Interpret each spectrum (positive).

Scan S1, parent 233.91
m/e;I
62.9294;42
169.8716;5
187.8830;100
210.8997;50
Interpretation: Likely inorganic or metal-containing ion. (p = 0.80). tR 522 s.

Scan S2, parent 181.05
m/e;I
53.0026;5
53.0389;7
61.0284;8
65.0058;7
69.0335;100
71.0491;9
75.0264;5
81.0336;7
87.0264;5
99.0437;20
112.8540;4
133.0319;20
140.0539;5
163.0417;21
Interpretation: Low-mass fragments fit 99.0437 C5H7O2+, 81.0336 C5H5O+, 71.0491 C4H7O+, 69.0335 C4H5O+, 61.0284 C2H5O2+, 53.0389 C4H5+. tR 523 s.

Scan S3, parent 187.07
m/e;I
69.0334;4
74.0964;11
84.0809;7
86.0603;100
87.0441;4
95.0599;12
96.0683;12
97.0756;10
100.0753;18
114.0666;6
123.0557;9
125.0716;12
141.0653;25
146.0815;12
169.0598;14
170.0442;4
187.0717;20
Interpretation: Low-mass fragments fit 123.0557 C6H7N2O+, 114.0666 C4H8N3O+, 100.0753 C5H10NO+, 97.0756 C5H9N2+, 95.0599 C5H7N2+, 86.0603 C4H8NO+, 84.0809 C5H10N+. tR 523 s.

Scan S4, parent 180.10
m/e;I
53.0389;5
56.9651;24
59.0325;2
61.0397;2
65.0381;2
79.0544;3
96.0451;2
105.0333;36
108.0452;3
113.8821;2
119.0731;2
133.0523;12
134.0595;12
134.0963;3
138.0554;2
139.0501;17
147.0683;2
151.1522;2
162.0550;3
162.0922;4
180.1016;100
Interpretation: Low-mass fragments fit 134.0963 C9H12N+, 65.0381 C5H5+, 53.0389 C4H5+. tR 523 s.

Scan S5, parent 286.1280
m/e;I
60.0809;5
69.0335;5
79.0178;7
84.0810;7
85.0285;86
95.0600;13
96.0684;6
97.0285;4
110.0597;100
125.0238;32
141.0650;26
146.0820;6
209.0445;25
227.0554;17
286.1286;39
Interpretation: Low-mass fragments fit 125.0238 C6H5O3+, 110.0597 C6H8NO+, 95.0600 C5H7N2+, 85.0285 C4H5O2+, 84.0810 C5H10N+, 79.0178 C5H3O+, 69.0335 C4H5O+, 60.0809 C3H10N+. tR 526 s.

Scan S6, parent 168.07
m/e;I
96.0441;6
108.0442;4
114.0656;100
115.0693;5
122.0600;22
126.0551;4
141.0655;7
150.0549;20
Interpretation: Unassigned. tR 527 s.

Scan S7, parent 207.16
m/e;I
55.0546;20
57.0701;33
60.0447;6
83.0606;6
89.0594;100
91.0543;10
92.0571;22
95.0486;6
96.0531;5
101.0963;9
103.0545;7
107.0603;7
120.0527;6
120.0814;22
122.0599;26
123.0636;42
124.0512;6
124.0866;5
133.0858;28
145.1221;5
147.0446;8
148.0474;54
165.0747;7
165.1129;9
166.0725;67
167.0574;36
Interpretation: Low-mass fragments fit 133.0858 C6H13O3+, 124.0866 C6H10N3+, 107.0603 C6H7N2+, 101.0963 C6H13O+, 89.0594 C4H9O2+, 83.0606 C4H7N2+, 57.0701 C4H9+. tR 527 s.

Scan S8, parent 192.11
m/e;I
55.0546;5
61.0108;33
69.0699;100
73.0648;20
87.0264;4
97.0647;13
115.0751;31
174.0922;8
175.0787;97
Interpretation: Low-mass fragments fit 115.0751 C6H11O2+, 97.0647 C6H9O+, 73.0648 C4H9O+, 69.0699 C5H9+, 55.0546 C4H7+. tR 528 s.

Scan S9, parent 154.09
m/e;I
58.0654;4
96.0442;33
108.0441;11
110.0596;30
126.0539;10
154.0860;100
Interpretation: No confident match or formula. tR 531 s.

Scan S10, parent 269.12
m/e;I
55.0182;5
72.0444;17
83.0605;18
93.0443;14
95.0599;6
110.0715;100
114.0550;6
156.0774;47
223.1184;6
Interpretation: Low-mass fragments fit 110.0715 C5H8N3+, 95.0599 C5H7N2+. tR 531 s.

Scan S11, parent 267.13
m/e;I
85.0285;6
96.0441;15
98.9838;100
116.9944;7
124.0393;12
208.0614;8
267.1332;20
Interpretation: Low-mass fragments fit 96.0441 C5H6NO+, 85.0285 C4H5O2+. tR 532 s.

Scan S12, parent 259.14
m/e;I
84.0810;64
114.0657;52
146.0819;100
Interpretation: Low-mass fragments fit 114.0657 C4H8N3O+, 84.0810 C5H10N+. tR 533 s.

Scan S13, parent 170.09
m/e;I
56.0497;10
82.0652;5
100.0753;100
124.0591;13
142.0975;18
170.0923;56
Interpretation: Low-mass fragments fit 100.0753 C5H10NO+, 56.0497 C3H6N+. tR 533 s.

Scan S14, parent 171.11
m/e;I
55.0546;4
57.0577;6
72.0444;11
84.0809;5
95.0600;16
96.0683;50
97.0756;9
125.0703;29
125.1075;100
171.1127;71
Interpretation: Low-mass fragments fit 97.0756 C5H9N2+, 95.0600 C5H7N2+. tR 535 s.

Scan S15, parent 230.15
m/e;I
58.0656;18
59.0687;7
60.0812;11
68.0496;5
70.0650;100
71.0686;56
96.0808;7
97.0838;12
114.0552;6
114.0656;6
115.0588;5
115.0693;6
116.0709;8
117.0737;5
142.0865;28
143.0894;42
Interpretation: Low-mass fragments fit 142.0865 C7H12NO2+, 116.0709 C5H10NO2+, 114.0552 C5H8NO2+, 96.0808 C6H10N+, 70.0650 C4H8N+, 60.0812 C3H10N+, 58.0656 C3H8N+. tR 537 s.

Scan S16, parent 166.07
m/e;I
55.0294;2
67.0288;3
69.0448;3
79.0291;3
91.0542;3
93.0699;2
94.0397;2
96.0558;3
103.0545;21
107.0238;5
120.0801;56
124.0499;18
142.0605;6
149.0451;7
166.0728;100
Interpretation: Low-mass fragments fit 103.0545 C8H7+, 96.0558 C4H6N3+, 69.0448 C3H5N2+. tR 538 s.

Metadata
Species: Homo sapiens
MS platform: Q Exactive
Material: urine
Extract: chloroform/methanol/water (1:3:1)
Smoking: ExSmoker
Clinical group: resistant hypertension patients
Method: pHILIC, Q Exactive, positive mode MS/MS
Dataset: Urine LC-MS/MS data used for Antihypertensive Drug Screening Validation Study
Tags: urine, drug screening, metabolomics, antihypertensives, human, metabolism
